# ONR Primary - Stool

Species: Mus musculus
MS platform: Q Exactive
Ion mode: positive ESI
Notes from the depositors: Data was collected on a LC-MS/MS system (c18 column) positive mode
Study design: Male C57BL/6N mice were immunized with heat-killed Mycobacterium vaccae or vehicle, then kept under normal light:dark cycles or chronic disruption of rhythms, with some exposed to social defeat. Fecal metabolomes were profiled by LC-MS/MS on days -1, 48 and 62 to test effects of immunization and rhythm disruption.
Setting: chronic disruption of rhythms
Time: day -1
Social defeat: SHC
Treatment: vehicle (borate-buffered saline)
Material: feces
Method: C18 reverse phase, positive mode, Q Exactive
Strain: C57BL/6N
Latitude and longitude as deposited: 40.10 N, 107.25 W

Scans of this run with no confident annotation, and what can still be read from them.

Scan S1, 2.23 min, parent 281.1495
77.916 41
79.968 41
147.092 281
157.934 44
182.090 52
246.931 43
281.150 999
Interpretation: Best ion formula, uncertain: C14H21N2O4+. A better scan would help confirm this. Confidence 0.74.
Fragment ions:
  147.092 C9H11N2+
  281.150 C14H21N2O4+ precursor

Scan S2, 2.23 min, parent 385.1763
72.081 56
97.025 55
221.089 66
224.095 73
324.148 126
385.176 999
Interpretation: Best ion formula, uncertain: C21H25N2O5+. A better scan would help confirm this. Confidence 0.76.
Fragment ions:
  72.081 C4H10N+
  224.095 C14H12N2O+•
  324.148 C19H20N2O3+•
  385.176 C21H25N2O5+ precursor

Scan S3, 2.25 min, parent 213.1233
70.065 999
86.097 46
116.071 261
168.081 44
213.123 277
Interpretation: [M+H]+ of C10H16N2O3; a weak lead is Pro-Pro, O=C(O)C1CCCN1C(=O)C1CCCN1 or something close to it. Class: Carboxylic acids and derivatives. Confidence 0.61.
Structure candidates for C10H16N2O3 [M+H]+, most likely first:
  Pro-Pro, O=C(O)C1CCCN1C(=O)C1CCCN1: 0.61
  none of these: 0.39
Fragment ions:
  70.065 C4H8N+
  86.097 C5H12N+
  116.071 C5H10NO2+
  213.123 C10H17N2O3+ precursor

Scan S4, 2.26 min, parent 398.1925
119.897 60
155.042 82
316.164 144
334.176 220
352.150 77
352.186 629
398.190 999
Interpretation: Neutral losses: C2H6O to 352.150, CH2O2 + H2O to 334.176. Formula candidates: C18H28N3O7+ (74% of fragment height). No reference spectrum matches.

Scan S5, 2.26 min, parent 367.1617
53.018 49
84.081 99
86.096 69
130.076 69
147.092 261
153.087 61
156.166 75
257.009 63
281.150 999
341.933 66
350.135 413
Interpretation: Neutral losses: NH3 to 350.135. By mass alone: 147.092 C9H11N2+, 86.096 C5H12N+, 84.081 C5H10N+. Formula candidates: C16H23N4O6+ (70% of fragment height). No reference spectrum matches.

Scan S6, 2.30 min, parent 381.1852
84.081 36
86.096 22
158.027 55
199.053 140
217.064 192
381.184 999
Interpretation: By mass alone: 86.096 C5H12N+, 84.081 C5H10N+. Often a marker: 84.081 (lysine or pipecolate immonium); isomers are possible. Formula candidates: C19H29N2O4S+ (100% of fragment height). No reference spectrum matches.

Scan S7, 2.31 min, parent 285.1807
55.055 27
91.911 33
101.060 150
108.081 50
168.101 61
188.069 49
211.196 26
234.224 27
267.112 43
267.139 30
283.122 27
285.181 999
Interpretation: Ion formula C14H25N2O4+; adduct and structure open. A better scan would help confirm this. Confidence 0.94.
Fragment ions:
  55.055 C4H7+
  101.060 C5H9O2+
  108.081 C7H10N+
  168.101 C9H14NO2+
  285.181 C14H25N2O4+ precursor

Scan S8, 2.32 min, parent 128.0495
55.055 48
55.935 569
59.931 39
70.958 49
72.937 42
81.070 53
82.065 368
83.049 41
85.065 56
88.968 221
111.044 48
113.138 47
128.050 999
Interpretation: Ion formula C9H6N+; adduct and structure open. Another ion of the same compound would help confirm this. Some main peaks are unassigned, so the spectrum may be mixed.

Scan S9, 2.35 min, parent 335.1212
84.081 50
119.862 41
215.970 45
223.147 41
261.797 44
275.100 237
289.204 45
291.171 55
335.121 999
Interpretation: Best ion formula, uncertain: C14H20N2NaO6+. Another ion of the same compound would help confirm this. Confidence 0.74.
Fragment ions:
  84.081 C5H10N+
  275.100 C12H16N2NaO4+
  335.121 C14H20N2NaO6+ precursor

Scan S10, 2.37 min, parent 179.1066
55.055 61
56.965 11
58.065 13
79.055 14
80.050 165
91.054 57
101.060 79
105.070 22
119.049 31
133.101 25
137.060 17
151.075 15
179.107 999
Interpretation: Ion formula C11H15O2+; adduct and structure open. Confidence 0.99.
Fragment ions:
  55.055 C4H7+
  79.055 C6H7+
  91.054 C7H7+
  101.060 C5H9O2+
  105.070 C8H9+
  119.049 C8H7O+
  133.101 C10H13+
  137.060 C8H9O2+
  151.075 C9H11O2+
  179.107 C11H15O2+ precursor

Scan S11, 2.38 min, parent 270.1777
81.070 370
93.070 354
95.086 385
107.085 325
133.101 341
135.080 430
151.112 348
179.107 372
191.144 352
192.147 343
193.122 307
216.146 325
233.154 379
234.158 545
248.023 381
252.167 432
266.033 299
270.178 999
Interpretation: Likely formula C15H24O4 ([M+H]+, ion C15H25O4+). What was isolated is the M+1 isotope of that ion. Confidence 0.82.

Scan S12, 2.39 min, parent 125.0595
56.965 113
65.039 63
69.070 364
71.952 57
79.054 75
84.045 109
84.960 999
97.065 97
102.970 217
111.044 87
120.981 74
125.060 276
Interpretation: Best ion formula, uncertain: C7H9O2+. May be an in-source fragment. Some main peaks are unassigned, so the spectrum may be mixed.

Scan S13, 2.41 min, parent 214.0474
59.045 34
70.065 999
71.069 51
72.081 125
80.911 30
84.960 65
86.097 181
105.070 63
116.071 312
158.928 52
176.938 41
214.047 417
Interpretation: Best ion formula, uncertain: C10H9NNaO3+. Another ion of the same compound would help confirm this.

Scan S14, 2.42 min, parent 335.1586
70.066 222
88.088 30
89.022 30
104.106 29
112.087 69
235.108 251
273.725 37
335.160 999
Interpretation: Best ion formula, uncertain: C17H23N2O5+. A better scan would help confirm this. Confidence 0.73.
Fragment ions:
  70.066 C4H8N+
  104.106 C5H14NO+
  235.108 C12H15N2O3+
  335.160 C17H23N2O5+ precursor

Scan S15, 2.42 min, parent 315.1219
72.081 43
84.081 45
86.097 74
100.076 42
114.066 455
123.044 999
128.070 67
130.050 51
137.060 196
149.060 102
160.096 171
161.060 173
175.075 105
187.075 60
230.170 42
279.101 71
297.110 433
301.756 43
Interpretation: Best ion formula, uncertain: C18H19O5+. Another ion of the same compound would help confirm this. Confidence 0.79.
Fragment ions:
  123.044 C7H7O2+
  137.060 C8H9O2+
  149.060 C9H9O2+
  161.060 C10H9O2+
  175.075 C11H11O2+
  187.075 C12H11O2+
  279.101 C18H15O3+
